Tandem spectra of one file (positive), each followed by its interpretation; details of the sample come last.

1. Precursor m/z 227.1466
**strong** 227.147 [C13H23OS+ precursor]
**medium** 81.070 [C6H9+],95.086 [C7H11+],100.112,121.101 [C9H13+],177.164 [C13H21+ loss of H2OS],209.165
**weak** 77.006 [C2H5OS+],79.054 [C6H7+],83.086 [C6H11+],91.021 [C3H7OS+],93.070 [C7H9+],97.101,107.086 [C8H11+],109.101 [C8H13+],119.086,123.117 [C9H15+],131.053,133.101,135.081 [C9H11O+ loss of C4H12S],135.117 [C10H15+ loss of C3H8OS],137.133 [C10H17+ loss of C3H6OS],149.133 [C11H17+ loss of C2H6OS],151.148 [C11H19+ loss of C2H4OS],163.075,175.148 [C13H19+ loss of H4OS]
Result: Likely formula C13H22OS ([M+H]+, ion C13H23OS+). This scan alone may not settle the call. Observed at 521 s.

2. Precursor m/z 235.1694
**strong** 161.042,175.058,217.159 [C15H21O+ loss of H2O],235.169 [C15H23O2+ precursor]
**medium** 81.070 [C6H9+],93.070 [C7H9+],95.086 [C7H11+],97.065 [C6H9O+],105.070 [C8H9+],107.086 [C8H11+],109.101 [C8H13+],119.086 [C9H11+],121.101 [C9H13+],123.080 [C8H11O+],131.086 [C10H11+],133.101 [C10H13+],135.081 [C9H11O+],137.096 [C9H13O+ loss of C6H10O],147.027,147.080 [C10H11O+ loss of C5H12O],147.117 [C11H15+ loss of C4H8O2],149.096 [C10H13O+ loss of C5H10O],151.112 [C10H15O+ loss of C5H8O],157.101 [C12H13+ loss of C3H10O2],159.117 [C12H15+ loss of C3H8O2],161.096 [C11H13O+ loss of C4H10O],165.091 [C10H13O2+ loss of C5H10],175.112 [C12H15O+ loss of C3H8O],175.148 [C13H19+ loss of C2H4O2],177.128 [C12H17O+ loss of C3H6O],189.073,189.128 [C13H17O+ loss of C2H6O],189.164 [C14H21+ loss of CH2O2],193.159 [C13H21O+ loss of C2H2O],217.104,217.123
Result: Composition C15H23O2+; not identified further. Observed at 524 s.

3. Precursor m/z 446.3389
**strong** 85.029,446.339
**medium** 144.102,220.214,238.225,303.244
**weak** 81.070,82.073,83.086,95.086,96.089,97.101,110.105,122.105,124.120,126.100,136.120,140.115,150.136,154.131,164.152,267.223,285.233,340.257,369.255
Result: Fragments with one fitting formula: 85.029 C4H5O2+. Tentative formulas, best first: C26H44N3O3+ 0.29. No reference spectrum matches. Observed at 531 s.

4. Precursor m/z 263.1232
**strong** 77.006 [C2H5OS+],81.070 [C6H9+],95.086 [C7H11+],107.086 [C8H11+],109.101 [C8H13+],117.037 [C5H9OS+],121.101 [C9H13+],137.133 [C10H17+],177.164 [C13H21+ loss of H3ClOS],227.147 [C13H23OS+ loss of HCl],263.123 [C13H24ClOS+ precursor]
**medium** 79.054 [C6H7+],83.086 [C6H11+],91.021 [C3H7OS+],93.070 [C7H9+],97.101 [C7H13+],103.021 [C4H7OS+],115.031 [C6H8Cl+],119.053 [C5H11OS+],119.086 [C9H11+],123.117 [C9H15+],129.047 [C7H10Cl+],135.117 [C10H15+],143.062 [C8H12Cl+],151.148 [C11H19+],157.078 [C9H14Cl+],175.148 [C13H19+ loss of H5ClOS]
**weak** 91.054 [C7H7+],99.026 [C5H7S+],101.042 [C5H9S+],105.070 [C8H9+],131.053 [C6H11OS+],133.101 [C10H13+],145.068,149.133 [C11H17+],173.099
Result: Ion formula probably C13H24ClOS+. Observed at 532 s.

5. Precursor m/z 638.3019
**strong** 155.070 [C8H11O3+]
**medium** 87.044 [C4H7O2+],173.081 [C8H13O4+],191.091 [C8H15O5+],241.107 [C12H17O5+],259.118 [C12H19O6+],277.129 [C12H21O7+],345.155 [C16H25O8+],363.165 [C16H27O9+]
**weak** 99.044,105.055,431.192 [C20H31O10+],449.200,510.341
Result: Likely CC(O)CC(=O)OC(C)CC(=O)OC(C)CC(=O)OC(C)CC(=O)OC(C)CC(=O)OC(C)CC(=O)OC(C)CC(=O)O (C28H44O15, [M+NH4]+). Class: Carboxylic acids and derivatives. Observed at 536 s.
Ranked candidates for C28H44O15 [M+NH4]+: CC(O)CC(=O)OC(C)CC(=O)OC(C)CC(=O)OC(C)CC(=O)OC(C)CC(=O)OC(C)CC(=O)OC(C)CC(=O)O: 0.75 | not listed: 0.25

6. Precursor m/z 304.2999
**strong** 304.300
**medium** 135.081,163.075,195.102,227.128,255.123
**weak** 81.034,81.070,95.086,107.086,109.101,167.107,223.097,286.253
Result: Ion formula probably C21H38N+. This scan alone may not settle the call. Observed at 538 s.

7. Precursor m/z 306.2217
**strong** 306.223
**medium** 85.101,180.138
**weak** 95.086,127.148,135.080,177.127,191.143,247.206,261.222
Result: Fragments with one fitting formula: 127.148 C9H19+, 85.101 C6H13+. Formula: undetermined. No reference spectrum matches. Observed at 547 s.

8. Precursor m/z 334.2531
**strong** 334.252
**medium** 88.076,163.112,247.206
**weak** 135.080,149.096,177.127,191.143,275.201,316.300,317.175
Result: Fragments with one fitting formula: 88.076 C4H10NO+. Formula: undetermined. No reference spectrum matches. Observed at 550 s.

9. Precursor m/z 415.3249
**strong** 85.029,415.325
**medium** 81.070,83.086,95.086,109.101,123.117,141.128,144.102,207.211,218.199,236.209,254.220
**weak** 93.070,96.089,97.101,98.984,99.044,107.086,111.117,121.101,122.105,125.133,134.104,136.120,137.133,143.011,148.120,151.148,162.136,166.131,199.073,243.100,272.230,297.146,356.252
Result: Fragments with one fitting formula: 151.148 C11H19+, 144.102 C7H14NO2+, 141.128 C9H17O+, 137.133 C10H17+, 125.133 C9H17+, 123.117 C9H15+, 111.117 C8H15+, 109.101 C8H13+, 99.044 C5H7O2+, 97.101 C7H13+, 95.086 C7H11+, 85.029 C4H5O2+, 83.086 C6H11+, 81.070 C6H9+. Formula: undetermined. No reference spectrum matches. Observed at 553 s.

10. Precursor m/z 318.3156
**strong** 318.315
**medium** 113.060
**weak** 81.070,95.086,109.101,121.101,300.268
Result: Fragments with one fitting formula: 113.060 C6H9O2+, 109.101 C8H13+, 95.086 C7H11+, 81.070 C6H9+. Formula: undetermined. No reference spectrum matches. Observed at 561 s.

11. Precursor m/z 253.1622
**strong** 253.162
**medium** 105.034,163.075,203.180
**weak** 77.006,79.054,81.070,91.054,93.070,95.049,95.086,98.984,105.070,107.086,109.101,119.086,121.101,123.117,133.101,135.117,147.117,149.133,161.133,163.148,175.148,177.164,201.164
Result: Fragments with one fitting formula: 163.148 C12H19+, 161.133 C12H17+, 147.117 C11H15+, 135.117 C10H15+, 133.101 C10H13+, 121.101 C9H13+, 119.086 C9H11+, 109.101 C8H13+, 107.086 C8H11+, 95.086 C7H11+, 93.070 C7H9+, 81.070 C6H9+. Formula: undetermined. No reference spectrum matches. Observed at 568 s.

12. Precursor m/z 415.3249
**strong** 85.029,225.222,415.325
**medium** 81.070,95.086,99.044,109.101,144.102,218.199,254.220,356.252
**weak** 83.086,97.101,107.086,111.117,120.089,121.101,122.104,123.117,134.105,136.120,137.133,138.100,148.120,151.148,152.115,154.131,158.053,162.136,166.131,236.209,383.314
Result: Mass differences fit C3H9N to 356.252. Fragments with one fitting formula: 144.102 C7H14NO2+, 109.101 C8H13+, 99.044 C5H7O2+, 97.101 C7H13+, 95.086 C7H11+, 85.029 C4H5O2+, 83.086 C6H11+, 81.070 C6H9+. Formula: undetermined. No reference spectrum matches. Observed at 574 s.

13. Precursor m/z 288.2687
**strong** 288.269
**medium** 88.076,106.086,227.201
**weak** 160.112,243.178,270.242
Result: Ion formula probably C20H34N+. Another ion of the same compound would help confirm this. Observed at 586 s.

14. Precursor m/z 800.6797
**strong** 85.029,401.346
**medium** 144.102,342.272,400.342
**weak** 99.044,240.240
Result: Fragments with one fitting formula: 144.102 C7H14NO2+, 85.029 C4H5O2+. Formula: undetermined. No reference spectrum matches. Observed at 595 s.

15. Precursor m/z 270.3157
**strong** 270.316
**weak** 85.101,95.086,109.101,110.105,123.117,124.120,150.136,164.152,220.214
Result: Composition C18H40N+; not identified further. This scan alone may not settle the call. Observed at 604 s.

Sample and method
Source given for the study: environmental samples
Instrument: Q Exactive
Study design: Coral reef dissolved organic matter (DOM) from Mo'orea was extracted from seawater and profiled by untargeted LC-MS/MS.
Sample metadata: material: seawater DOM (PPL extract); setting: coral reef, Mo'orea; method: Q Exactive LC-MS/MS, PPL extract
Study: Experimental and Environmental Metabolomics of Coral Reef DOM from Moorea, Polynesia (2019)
